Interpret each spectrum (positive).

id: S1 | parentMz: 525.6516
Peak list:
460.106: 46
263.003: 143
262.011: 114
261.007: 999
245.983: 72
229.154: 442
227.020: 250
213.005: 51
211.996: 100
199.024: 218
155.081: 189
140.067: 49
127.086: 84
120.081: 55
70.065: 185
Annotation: Small ions: 120.081 C8H10N+, 70.065 C4H8N+. Commonly read as 70.065 (proline immonium), though other structures fit. Retention 10.4 min.

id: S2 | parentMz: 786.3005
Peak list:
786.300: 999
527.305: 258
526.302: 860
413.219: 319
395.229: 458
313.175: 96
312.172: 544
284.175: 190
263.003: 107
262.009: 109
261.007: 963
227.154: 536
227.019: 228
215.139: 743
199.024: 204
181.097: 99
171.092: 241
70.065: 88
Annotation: Small ions: 70.065 C4H8N+. Retention 11.2 min.

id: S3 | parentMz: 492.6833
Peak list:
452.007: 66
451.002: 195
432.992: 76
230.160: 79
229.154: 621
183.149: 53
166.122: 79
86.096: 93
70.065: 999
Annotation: Small ions: 86.096 C5H12N+, 70.065 C4H8N+. Commonly read as 70.065 (proline immonium), though other structures fit. Retention 12.9 min.

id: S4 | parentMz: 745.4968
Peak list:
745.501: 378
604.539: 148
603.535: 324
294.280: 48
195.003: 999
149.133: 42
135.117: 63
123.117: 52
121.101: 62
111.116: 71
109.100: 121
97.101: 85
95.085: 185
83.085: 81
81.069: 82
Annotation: Ion C38H75NaO10P+, likely [M+Na]+ of C38H75O10P; structure open. Likely class: Glycerophospholipids. Confidence 0.73. Retention 21.4 min.

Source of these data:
Organism: Burkholderia
Acquired on: impact
Time: 24 h
Medium: LB
Extract: solid-phase extraction
Strain: Burkholderia cenocepacia J2315
Treatment: untreated control
Study: Burkholderia trimethoprim LB
